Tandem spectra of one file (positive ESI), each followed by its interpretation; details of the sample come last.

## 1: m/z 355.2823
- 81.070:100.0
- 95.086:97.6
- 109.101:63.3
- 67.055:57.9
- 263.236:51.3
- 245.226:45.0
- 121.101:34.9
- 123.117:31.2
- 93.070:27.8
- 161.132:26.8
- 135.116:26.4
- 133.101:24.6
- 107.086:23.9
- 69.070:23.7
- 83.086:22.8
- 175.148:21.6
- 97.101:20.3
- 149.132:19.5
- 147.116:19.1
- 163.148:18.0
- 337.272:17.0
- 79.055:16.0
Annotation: Ion C21H39O4+, likely [M+H]+ of C21H38O4; structure open. Confidence 0.97. tR 10.7 min.
Peak assignments: 337.272: C21H37O3+ (loss of H2O); 263.236: C18H31O+ (loss of C3H8O3); 245.226: C18H29+; 175.148: C13H19+; 163.148: C12H19+; 161.132: C12H17+; 149.132: C11H17+; 147.116: C11H15+; 135.116: C10H15+; 133.101: C10H13+; 123.117: C9H15+; 121.101: C9H13+; 109.101: C8H13+; 107.086: C8H11+; 97.101: C7H13+; 95.086: C7H11+; 93.070: C7H9+; 83.086: C6H11+; 81.070: C6H9+; 79.055: C6H7+; 69.070: C5H9+; 67.055: C5H7+

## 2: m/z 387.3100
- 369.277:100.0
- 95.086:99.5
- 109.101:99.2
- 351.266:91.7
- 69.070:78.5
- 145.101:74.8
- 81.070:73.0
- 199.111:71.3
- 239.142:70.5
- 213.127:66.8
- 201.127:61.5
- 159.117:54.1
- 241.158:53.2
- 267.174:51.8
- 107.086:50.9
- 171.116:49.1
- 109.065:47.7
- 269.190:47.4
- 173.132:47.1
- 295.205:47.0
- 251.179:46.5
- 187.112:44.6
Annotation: The ion is C22H43O5+. A better scan would help confirm this. Confidence 0.94. tR 10.6 min.
Peak assignments: 201.127: C14H17O+; 187.112: C13H15O+; 173.132: C13H17+; 171.116: C13H15+; 159.117: C12H15+; 145.101: C11H13+; 109.101: C8H13+; 109.065: C7H9O+; 107.086: C8H11+; 95.086: C7H11+; 81.070: C6H9+; 69.070: C5H9+

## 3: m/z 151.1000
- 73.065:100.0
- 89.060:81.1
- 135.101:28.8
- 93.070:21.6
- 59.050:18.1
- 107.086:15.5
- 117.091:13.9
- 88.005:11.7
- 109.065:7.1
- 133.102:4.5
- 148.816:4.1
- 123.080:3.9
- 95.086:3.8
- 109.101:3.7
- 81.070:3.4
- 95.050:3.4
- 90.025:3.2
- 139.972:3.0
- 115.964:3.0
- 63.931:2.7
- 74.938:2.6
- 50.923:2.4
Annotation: Fragments with one fitting formula: 109.065 C7H9O+, 107.086 C8H11+, 93.070 C7H9+. No formula scored well. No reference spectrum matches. tR 10.6 min.

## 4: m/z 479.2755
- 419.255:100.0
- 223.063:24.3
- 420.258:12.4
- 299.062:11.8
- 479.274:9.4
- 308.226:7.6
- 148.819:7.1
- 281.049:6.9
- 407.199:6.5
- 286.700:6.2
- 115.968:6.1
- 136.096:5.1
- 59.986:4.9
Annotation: Ion C28H40NaO5+, likely [M+Na]+ of C28H40O5; structure open. Confidence 0.86. tR 10.7 min.
Peak assignments: 479.274: precursor; 419.255: C26H36NaO3+ (loss of C2H4O2)
Chance of each structure for C28H40O5 [M+Na]+: 0.19 CC(=O)OC1CC2C(C)(C)C(=O)C=CC2(C)C2CCC3(C)C(=CCC3C(CO)CC=O)C12C; 0.07 Aszonapyrone A, C=C1CCC2C(C)(CCC3C(C)(C)C(OC(C)=O)CCC32C)C1Cc1c(O)cc(C)oc1=O; 0.06 Sartorypyrone A, C=C1CCC(OC(C)=O)C(C)(C)C1CCC(C)=CCCC(C)=CCc1c(O)cc(C)oc1=O; 0.68 other

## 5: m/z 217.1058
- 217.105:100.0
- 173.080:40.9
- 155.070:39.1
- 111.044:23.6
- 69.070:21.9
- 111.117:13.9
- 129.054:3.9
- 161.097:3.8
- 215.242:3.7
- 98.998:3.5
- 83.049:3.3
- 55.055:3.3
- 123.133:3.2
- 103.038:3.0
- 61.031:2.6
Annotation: Tentative formulas, best first: C10H17O5+ 0.85. If right, neutral C10H16O5, [M+H]+. Assuming C10H17O5+: assigned ions: 173.080 C8H13O4+, 155.070 C8H11O3+, 129.054 C6H9O3+, 111.117 C8H15+, 111.044 C6H7O2+, 103.038 C4H7O3+, 83.049 C5H7O+, 69.070 C5H9+, 55.055 C4H7+. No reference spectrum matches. tR 10.5 min.

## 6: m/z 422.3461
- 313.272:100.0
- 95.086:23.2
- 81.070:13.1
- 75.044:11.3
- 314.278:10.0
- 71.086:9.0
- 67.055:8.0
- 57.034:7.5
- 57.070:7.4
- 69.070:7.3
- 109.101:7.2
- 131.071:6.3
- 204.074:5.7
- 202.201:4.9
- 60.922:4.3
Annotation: Tentatively [3-(2,3-dihydroxypropoxy)-2-hydroxypropyl] hexadecanoate, CCCCCCCCCCCCCCCC(=O)OCC(O)COCC(O)CO or a related isomer (C22H44O6, [M+NH4]+). Confidence 0.52. tR 10.8 min.
Peak assignments: 313.272: C19H37O3+; 131.071: C6H11O3+; 109.101: C8H13+; 95.086: C7H11+; 81.070: C6H9+; 75.044: C3H7O2+; 71.086: C5H11+; 69.070: C5H9+; 67.055: C5H7+; 57.070: C4H9+; 57.034: C3H5O+
Chance of each structure for C22H44O6 [M+NH4]+: 0.42 [3-(2,3-dihydroxypropoxy)-2-hydroxypropyl] hexadecanoate, CCCCCCCCCCCCCCCC(=O)OCC(O)COCC(O)CO; 0.05 CC(C)CCCCCCCCCCCCC(=O)OCC(O)COCC(O)CO; 0.05 CCCCCCCCCCCCCCCC(=O)OC(CO)COCC(O)CO (in silico); 0.04 [2-(2,3-dihydroxypropoxy)-3-hydroxypropyl] hexadecanoate, CCCCCCCCCCCCCCCC(=O)OCC(CO)OCC(O)CO; 0.44 other

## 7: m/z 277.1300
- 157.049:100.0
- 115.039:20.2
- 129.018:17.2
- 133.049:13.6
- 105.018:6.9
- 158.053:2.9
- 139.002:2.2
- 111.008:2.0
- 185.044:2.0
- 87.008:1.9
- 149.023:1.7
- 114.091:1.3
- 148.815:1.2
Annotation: Fragments with one fitting formula: 115.039 C5H7O3+, 105.018 C3H5O4+. No formula scored well. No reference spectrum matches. tR 10.8 min.

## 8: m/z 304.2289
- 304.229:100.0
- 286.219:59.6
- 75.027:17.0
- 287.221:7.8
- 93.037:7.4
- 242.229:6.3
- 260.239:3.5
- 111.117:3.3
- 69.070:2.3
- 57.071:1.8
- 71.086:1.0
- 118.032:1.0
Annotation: Losses from the precursor: H2O to 286.219. Fragments with one fitting formula: 111.117 C8H15+. Tentative formulas, best first: C16H34NO2S+ 0.36. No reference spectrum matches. tR 10.8 min.

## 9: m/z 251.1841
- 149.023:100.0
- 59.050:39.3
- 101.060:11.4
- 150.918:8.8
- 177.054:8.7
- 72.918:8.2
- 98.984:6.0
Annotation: Fragments with one fitting formula: 59.050 C3H7O+. No formula scored well. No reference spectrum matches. tR 10.6 min.

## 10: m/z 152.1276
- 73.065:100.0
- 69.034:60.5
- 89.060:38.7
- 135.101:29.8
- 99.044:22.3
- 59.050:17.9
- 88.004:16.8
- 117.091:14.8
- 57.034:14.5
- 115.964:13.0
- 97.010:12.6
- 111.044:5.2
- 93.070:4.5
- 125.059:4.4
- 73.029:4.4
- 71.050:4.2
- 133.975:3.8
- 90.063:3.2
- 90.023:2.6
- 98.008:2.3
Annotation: [M+NH4]+ of C6H14O3, probably 2-(2-Ethoxyethoxy)ethanol, CCOCCOCCO. Likely class: Organooxygen compounds. Confidence 0.77. tR 10.8 min.
Peak assignments: 135.101: C6H15O3+ (loss of NH3); 117.091: C6H13O2+ (loss of H2O + NH3); 89.060: C4H9O2+ (loss of C2H9NO); 73.065: C4H9O+ from *CCOCC; 73.029: C3H5O2+ (loss of C3H13NO); 71.050: C4H7O+ (loss of C2H11NO2); 69.034: C4H5O+ (loss of C2H13NO2); 59.050: C3H7O+ (loss of C3H11NO2); 57.034: C3H5O+ (loss of C3H13NO2)
Chance of each structure for C6H14O3 [M+NH4]+: 0.77 2-(2-Ethoxyethoxy)ethanol, CCOCCOCCO; 0.23 other

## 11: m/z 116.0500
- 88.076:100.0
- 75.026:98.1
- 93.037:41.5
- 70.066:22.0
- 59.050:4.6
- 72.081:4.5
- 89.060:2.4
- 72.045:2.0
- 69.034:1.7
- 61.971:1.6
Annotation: No formula scored well. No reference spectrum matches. tR 10.8 min.

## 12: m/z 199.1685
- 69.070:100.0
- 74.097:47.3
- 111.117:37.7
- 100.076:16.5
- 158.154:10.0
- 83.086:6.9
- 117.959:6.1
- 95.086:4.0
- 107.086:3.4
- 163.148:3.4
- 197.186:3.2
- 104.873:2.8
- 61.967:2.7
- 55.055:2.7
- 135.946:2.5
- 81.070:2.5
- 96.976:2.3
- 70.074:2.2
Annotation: Ion C12H23O2+, likely [M+H]+ of C12H22O2; structure open. Confidence 0.88. tR 10.5 min.
Peak assignments: 111.117: C8H15+ (loss of C4H8O2); 95.086: C7H11+; 83.086: C6H11+; 69.070: C5H9+

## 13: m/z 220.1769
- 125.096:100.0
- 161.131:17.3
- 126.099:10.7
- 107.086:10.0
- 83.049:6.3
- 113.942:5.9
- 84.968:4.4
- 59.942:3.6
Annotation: Ion C15H23O+, likely [M+H]+ of C15H22O; structure open. What was isolated is the M+1 isotope of that ion. Confidence 0.78. tR 10.6 min.

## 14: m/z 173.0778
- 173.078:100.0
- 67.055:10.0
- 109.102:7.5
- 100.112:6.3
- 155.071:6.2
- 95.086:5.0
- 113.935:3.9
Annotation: The ion is C6H14NaO4+. Another ion of the same compound would help confirm this. tR 10.6 min.

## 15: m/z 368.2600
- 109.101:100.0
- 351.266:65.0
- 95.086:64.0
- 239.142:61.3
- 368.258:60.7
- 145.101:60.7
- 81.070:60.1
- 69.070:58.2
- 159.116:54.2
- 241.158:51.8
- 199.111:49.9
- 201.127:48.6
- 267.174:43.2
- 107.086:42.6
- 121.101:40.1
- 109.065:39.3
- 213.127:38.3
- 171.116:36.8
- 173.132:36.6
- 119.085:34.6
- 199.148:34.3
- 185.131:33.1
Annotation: Fragments with one fitting formula: 173.132 C13H17+, 159.116 C12H15+, 145.101 C11H13+, 121.101 C9H13+, 119.085 C9H11+, 109.101 C8H13+, 107.086 C8H11+, 95.086 C7H11+, 81.070 C6H9+, 69.070 C5H9+. No formula scored well. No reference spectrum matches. tR 10.7 min.

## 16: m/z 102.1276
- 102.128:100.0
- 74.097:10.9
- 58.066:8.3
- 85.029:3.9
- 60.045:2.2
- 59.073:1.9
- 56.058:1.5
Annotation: Ion C6H16N+, likely [M+H]+ of C6H15N; structure open. Confidence 0.86. tR 10.8 min.
Peak assignments: 102.128: precursor; 74.097: C4H12N+ (loss of C2H4); 58.066: C3H8N+ (loss of C3H8)
Chance of each structure for C6H15N [M+H]+: 0.55 Triethylamine, CCN(CC)CC; 0.45 other

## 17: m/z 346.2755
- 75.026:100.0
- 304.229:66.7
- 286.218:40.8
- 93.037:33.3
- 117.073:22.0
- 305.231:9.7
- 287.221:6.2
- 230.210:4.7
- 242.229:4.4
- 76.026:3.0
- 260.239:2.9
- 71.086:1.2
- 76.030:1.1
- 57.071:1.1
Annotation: Losses from the precursor: C3H6 to 304.229. Tentative formulas, best first: C19H40NO2S+ 0.10. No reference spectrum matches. tR 10.8 min.

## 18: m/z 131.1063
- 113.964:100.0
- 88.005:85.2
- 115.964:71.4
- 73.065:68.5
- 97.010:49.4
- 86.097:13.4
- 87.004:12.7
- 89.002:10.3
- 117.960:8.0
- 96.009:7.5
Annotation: Fragments with one fitting formula: 86.097 C5H12N+, 73.065 C4H9O+. No formula scored well. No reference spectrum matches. tR 10.6 min.

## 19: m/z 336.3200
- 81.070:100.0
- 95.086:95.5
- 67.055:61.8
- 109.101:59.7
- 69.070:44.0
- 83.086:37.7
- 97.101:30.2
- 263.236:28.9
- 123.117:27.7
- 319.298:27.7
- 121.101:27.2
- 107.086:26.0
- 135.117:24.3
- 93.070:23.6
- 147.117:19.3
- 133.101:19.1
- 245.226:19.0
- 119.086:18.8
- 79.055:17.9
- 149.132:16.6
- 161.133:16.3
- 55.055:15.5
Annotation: Fragments with one fitting formula: 135.117 C10H15+, 133.101 C10H13+, 123.117 C9H15+, 121.101 C9H13+, 119.086 C9H11+, 109.101 C8H13+, 107.086 C8H11+, 97.101 C7H13+, 95.086 C7H11+, 93.070 C7H9+, 83.086 C6H11+, 81.070 C6H9+, 79.055 C6H7+, 69.070 C5H9+, 67.055 C5H7+, 55.055 C4H7+. No formula scored well. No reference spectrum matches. tR 10.7 min.

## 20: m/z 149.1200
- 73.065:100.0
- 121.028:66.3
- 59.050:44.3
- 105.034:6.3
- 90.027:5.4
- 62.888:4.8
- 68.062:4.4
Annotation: No formula scored well. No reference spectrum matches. tR 10.7 min.

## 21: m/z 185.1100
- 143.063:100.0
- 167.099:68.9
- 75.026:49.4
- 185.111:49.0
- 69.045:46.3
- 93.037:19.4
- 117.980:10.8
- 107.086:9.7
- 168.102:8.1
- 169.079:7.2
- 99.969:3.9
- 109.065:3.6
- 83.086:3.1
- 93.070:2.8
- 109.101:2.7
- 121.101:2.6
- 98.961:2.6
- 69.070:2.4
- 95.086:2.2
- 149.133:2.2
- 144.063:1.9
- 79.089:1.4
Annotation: Losses from the precursor: H2O to 167.099, C3H6 to 143.063. Fragments with one fitting formula: 107.086 C8H11+, 69.045 C3H5N2+. No formula scored well. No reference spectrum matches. tR 10.5 min.

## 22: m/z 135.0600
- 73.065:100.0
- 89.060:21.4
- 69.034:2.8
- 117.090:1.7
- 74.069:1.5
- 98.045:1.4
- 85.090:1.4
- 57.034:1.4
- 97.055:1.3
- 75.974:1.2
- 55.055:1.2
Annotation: Fragments with one fitting formula: 73.065 C4H9O+. No formula scored well. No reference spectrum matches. tR 10.8 min.

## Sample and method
Organisms in the study include: Bacteria, Fungi
Mass spectrometer: Q Exactive Plus
Material: building material coupon swab
Setting: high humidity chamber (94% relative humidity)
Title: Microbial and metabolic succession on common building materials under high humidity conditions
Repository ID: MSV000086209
